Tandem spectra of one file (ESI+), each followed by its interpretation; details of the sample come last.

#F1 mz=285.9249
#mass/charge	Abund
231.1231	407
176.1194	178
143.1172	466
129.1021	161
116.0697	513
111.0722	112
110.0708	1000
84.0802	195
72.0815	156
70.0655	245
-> Low-mass fragments fit 84.0802 C5H10N+, 72.0815 C4H10N+, 70.0655 C4H8N+. Commonly read as 84.0802 (lysine or pipecolate immonium), 70.0655 (proline immonium), though other structures fit. No formula scored well. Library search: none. Eluted at 0.6 min.

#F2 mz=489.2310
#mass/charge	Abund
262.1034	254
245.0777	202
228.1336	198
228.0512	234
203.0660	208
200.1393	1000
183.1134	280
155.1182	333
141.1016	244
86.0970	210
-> Low-mass fragments fit 155.1182 C8H15N2O+, 86.0970 C5H12N+. Commonly read as 86.0970 (leucine or isoleucine immonium), though other structures fit. Formula candidates: C24H33N4O7+ (score 0.12, explains 96%). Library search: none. Eluted at 0.5 min.

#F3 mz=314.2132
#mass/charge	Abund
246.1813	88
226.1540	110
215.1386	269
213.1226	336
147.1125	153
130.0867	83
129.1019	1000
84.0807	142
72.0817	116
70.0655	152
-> Low-mass fragments fit 130.0867 C6H12NO2+, 84.0807 C5H10N+, 72.0817 C4H10N+, 70.0655 C4H8N+. Commonly read as 70.0655 (proline immonium), though other structures fit. No formula scored well. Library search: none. Eluted at 0.6 min.

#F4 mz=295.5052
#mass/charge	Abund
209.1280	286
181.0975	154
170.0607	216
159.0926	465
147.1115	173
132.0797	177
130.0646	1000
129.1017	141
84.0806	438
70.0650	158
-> Low-mass fragments fit 84.0806 C5H10N+, 70.0650 C4H8N+. Commonly read as 84.0806 (lysine or pipecolate immonium), 70.0650 (proline immonium), though other structures fit. No formula scored well. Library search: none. Eluted at 1.0 min.

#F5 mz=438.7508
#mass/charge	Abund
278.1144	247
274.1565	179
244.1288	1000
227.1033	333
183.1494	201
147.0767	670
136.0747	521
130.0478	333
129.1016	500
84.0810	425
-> Low-mass fragments fit 84.0810 C5H10N+. Commonly read as 84.0810 (lysine or pipecolate immonium), though other structures fit. No formula scored well. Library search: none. Eluted at 0.8 min.

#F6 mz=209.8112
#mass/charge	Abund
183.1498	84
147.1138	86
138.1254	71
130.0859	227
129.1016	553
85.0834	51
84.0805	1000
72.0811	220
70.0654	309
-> No formula scored well. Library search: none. Eluted at 0.6 min.

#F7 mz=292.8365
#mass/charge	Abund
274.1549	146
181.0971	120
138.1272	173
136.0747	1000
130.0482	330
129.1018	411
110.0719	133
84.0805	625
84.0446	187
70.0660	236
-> Low-mass fragments fit 84.0805 C5H10N+, 84.0446 C4H6NO+, 70.0660 C4H8N+. Commonly read as 84.0805 (lysine or pipecolate immonium), 84.0446 (glutamate or glutamine fragment), 70.0660 (proline immonium), though other structures fit. No formula scored well. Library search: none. Eluted at 0.8 min.

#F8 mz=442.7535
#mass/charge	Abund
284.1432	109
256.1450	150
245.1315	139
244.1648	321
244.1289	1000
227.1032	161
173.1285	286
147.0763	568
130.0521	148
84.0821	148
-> No formula scored well. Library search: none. Eluted at 1.0 min.

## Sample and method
Source given for the study: food metagenome
Acquired on: maXis
Preparation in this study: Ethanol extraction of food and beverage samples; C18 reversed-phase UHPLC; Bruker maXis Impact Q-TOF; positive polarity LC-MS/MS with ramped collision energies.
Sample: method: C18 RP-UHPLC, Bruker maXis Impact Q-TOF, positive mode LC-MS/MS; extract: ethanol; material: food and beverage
Data set: Global Foodomics dataset 3500
